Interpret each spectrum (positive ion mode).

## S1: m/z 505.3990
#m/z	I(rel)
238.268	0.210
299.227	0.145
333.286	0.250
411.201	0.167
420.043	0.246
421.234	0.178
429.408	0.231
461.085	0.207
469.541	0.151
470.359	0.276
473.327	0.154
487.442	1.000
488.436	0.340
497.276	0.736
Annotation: Tentative composition C30H53N2O4+. This scan alone may not settle the call. RT 15.9 min.

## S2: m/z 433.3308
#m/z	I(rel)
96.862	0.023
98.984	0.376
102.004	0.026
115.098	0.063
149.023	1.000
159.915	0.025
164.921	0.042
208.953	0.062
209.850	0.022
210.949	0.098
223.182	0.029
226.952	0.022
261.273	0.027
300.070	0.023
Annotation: Tentative composition C27H45O4+. Confidence 0.58. RT 16.0 min.
Peaks: 149.023 = C8H5O3+
Chance of each structure for C27H44O4 [M+H]+: 2-O-decyl 1-O-nonyl benzene-1,2-dicarboxylate, CCCCCCCCCCOC(=O)c1ccccc1C(=O)OCCCCCCCCC, p=16%; other, p=84%

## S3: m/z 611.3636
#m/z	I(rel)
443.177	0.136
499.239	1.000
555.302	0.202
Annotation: Tentative composition C40H52O3P+. Class: Benzene and substituted derivatives. Confidence 0.66. RT 15.8 min.
Peaks: 443.177 = C28H28O3P+; 499.239 = C32H36O3P+; 555.302 = C36H44O3P+
Chance of each structure for C40H51O3P [M+H]+: CC(C)(C)c1ccc(OP(Oc2ccc(-c3ccccc3)cc2)Oc2ccc(C(C)(C)C)cc2C(C)(C)C)c(C(C)(C)C)c1 (in silico), p=10%; other, p=90%

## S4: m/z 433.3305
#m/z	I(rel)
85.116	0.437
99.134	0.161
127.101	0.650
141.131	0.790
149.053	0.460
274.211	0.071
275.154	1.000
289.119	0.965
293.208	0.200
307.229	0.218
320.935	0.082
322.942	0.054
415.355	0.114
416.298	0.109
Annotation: Tentative composition C27H45O4+. This scan alone may not settle the call. Some main peaks are unassigned, so the spectrum may be mixed. RT 15.4 min.

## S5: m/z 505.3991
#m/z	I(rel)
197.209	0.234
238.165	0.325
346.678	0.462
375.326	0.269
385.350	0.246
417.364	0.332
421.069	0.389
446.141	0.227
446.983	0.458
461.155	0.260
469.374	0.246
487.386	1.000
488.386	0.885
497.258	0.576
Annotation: Tentative composition C30H53N2O4+. Some main peaks are unassigned, so the spectrum may be mixed. RT 16.1 min.

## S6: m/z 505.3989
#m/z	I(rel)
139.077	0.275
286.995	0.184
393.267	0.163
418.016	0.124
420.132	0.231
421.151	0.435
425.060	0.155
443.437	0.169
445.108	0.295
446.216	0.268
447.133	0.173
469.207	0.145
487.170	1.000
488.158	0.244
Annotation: Tentative composition C30H53N2O4+. This scan alone may not settle the call. Some main peaks are unassigned, so the spectrum may be mixed. RT 15.5 min.

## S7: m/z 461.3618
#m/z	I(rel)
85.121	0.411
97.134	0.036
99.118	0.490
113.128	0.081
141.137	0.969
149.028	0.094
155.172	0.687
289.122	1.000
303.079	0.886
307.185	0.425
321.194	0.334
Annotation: Composition C29H49O4+; not identified further. This scan alone may not settle the call. Some main peaks are unassigned, so the spectrum may be mixed. RT 16.1 min.

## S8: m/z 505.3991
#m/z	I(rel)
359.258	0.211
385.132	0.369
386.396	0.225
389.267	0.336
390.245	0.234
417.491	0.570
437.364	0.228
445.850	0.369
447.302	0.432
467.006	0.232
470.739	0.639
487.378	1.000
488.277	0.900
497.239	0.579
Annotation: Tentative composition C30H53N2O4+. This scan alone may not settle the call. Some main peaks are unassigned, so the spectrum may be mixed. RT 15.7 min.

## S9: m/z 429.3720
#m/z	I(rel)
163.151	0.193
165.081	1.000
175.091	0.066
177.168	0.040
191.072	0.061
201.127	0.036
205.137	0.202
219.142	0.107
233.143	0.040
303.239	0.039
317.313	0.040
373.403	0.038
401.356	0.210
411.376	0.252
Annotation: Composition C29H49O2+; not identified further. This scan alone may not settle the call. Some main peaks are unassigned, so the spectrum may be mixed. RT 15.9 min.

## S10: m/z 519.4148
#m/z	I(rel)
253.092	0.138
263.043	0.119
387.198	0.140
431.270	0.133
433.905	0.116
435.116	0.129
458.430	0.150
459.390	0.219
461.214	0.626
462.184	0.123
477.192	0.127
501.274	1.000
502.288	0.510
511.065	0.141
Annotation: Tentative composition C31H55N2O4+. This scan alone may not settle the call. RT 15.9 min.

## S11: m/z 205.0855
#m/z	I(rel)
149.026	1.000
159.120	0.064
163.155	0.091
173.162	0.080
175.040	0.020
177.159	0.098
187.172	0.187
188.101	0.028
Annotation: Tentative composition C12H13O3+. This scan alone may not settle the call. Some main peaks are unassigned, so the spectrum may be mixed. RT 15.2 min.

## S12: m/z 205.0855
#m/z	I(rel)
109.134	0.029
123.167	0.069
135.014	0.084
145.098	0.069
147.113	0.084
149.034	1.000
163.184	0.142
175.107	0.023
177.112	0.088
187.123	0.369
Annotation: Tentative composition C12H13O3+. This scan alone may not settle the call. Some main peaks are unassigned, so the spectrum may be mixed. RT 15.4 min.

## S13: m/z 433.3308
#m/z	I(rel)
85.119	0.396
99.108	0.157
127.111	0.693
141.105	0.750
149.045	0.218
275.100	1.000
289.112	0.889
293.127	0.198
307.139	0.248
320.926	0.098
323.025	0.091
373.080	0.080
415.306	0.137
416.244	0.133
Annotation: Tentative composition C27H45O4+. Some main peaks are unassigned, so the spectrum may be mixed. RT 16.0 min.

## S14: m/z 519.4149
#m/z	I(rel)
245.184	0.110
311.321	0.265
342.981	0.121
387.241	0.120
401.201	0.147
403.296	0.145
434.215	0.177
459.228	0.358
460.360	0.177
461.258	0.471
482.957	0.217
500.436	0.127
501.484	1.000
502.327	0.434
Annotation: Tentative composition C31H55N2O4+. This scan alone may not settle the call. Some main peaks are unassigned, so the spectrum may be mixed. RT 16.2 min.

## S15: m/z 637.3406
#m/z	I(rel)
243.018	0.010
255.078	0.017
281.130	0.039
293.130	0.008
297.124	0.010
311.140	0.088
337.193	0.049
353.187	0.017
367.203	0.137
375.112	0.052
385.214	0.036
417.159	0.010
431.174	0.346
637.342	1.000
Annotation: Formula candidates: C34H55O7P2+, score 0.19. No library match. RT 15.7 min.

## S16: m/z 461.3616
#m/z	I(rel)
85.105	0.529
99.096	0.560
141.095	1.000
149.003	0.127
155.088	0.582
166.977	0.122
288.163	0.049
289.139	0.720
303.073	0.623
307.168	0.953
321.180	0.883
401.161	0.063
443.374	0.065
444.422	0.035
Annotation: Tentative composition C29H49O4+. This scan alone may not settle the call. Some main peaks are unassigned, so the spectrum may be mixed. RT 15.3 min.

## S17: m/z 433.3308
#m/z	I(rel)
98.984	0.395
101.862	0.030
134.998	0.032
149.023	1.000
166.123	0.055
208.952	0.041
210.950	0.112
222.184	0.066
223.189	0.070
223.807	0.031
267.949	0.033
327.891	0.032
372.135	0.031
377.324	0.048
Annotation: Tentative composition C27H45O4+. Confidence 0.58. RT 16.2 min.
Peaks: 149.023 = C8H5O3+
Chance of each structure for C27H44O4 [M+H]+: 2-O-decyl 1-O-nonyl benzene-1,2-dicarboxylate, CCCCCCCCCCOC(=O)c1ccccc1C(=O)OCCCCCCCCC, p=16%; other, p=84%

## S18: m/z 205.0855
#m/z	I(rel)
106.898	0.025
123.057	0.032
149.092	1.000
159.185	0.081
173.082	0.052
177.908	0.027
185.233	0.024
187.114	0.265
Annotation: Tentative composition C12H13O3+. This scan alone may not settle the call. Some main peaks are unassigned, so the spectrum may be mixed. RT 15.9 min.

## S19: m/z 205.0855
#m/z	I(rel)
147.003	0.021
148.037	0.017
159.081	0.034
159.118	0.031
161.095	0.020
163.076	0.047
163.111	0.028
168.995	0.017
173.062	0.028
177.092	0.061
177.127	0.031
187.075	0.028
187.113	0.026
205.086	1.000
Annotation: Tentative composition C12H13O3+. RT 15.4 min.

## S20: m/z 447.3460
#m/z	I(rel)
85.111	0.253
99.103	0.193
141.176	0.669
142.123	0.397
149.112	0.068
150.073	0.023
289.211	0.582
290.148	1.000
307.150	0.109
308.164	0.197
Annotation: Tentative composition C28H47O4+. This scan alone may not settle the call. Some main peaks are unassigned, so the spectrum may be mixed. RT 15.7 min.

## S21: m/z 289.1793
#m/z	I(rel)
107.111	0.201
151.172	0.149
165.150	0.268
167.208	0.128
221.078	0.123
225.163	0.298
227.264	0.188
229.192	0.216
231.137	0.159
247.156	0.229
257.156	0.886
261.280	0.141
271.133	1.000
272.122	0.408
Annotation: Tentative composition C18H25O3+. This scan alone may not settle the call. Some main peaks are unassigned, so the spectrum may be mixed. RT 15.3 min.

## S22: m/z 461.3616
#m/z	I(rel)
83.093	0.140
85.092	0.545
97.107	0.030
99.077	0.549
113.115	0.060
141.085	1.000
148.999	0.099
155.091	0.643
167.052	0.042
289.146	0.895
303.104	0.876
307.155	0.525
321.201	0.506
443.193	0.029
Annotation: Tentative composition C29H49O4+. This scan alone may not settle the call. Some main peaks are unassigned, so the spectrum may be mixed. RT 15.7 min.

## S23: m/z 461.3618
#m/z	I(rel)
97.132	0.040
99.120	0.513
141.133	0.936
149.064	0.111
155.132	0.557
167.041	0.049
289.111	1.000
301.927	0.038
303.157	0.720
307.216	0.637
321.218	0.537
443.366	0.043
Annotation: Composition C29H49O4+; not identified further. This scan alone may not settle the call. Some main peaks are unassigned, so the spectrum may be mixed. RT 15.6 min.

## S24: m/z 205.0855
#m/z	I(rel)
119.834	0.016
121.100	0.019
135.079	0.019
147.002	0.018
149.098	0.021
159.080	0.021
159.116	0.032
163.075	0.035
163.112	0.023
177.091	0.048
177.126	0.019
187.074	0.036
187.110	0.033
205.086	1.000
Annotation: Tentative composition C12H13O3+. Confidence 0.80. RT 16.1 min.
Peaks: 135.079 = C9H11O+; 149.098 = C10H13O+; 159.080 = C11H11O+; 163.075 = C10H11O2+; 177.091 = C11H13O2+; 187.074 = C12H11O2+; 205.086 = C12H13O3+ precursor

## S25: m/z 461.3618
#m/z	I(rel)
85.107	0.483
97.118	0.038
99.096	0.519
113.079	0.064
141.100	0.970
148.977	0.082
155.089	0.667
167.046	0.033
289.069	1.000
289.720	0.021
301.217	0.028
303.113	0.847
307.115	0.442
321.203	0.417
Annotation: Tentative composition C29H49O4+. This scan alone may not settle the call. Some main peaks are unassigned, so the spectrum may be mixed. RT 15.9 min.

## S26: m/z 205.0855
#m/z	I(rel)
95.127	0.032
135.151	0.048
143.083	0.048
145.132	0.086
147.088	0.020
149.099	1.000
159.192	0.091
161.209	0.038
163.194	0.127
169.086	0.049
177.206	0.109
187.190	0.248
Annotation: Tentative composition C12H13O3+. This scan alone may not settle the call. Some main peaks are unassigned, so the spectrum may be mixed. RT 16.1 min.

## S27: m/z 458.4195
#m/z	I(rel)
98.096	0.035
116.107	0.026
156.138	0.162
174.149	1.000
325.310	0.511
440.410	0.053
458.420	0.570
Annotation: Tentative composition C27H56NO4+. This scan alone may not settle the call. Confidence 0.78. RT 15.2 min.
Peaks: 156.138 = C9H18NO+; 174.149 = C9H20NO2+; 325.310 = C21H41O2+; 440.410 = C27H54NO3+; 458.420 = C27H56NO4+ precursor

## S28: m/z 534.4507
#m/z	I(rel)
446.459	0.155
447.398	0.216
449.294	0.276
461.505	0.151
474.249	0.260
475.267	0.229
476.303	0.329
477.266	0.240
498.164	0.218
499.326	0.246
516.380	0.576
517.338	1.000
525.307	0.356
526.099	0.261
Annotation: Tentative composition C33H60NO4+. This scan alone may not settle the call. Some main peaks are unassigned, so the spectrum may be mixed. RT 15.4 min.

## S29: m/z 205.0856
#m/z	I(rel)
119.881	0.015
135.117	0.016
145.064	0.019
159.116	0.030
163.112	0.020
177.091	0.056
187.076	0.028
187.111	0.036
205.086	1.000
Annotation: Tentative composition C12H13O3+. RT 15.6 min.

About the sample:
Species: Homo sapiens
Mass spectrometer: LTQ Velos ETD
Sample: material: cerebrospinal fluid; method: LC-MS/MS lipidomics, positive mode; clinical group: reference population, no known metabolic disease
Data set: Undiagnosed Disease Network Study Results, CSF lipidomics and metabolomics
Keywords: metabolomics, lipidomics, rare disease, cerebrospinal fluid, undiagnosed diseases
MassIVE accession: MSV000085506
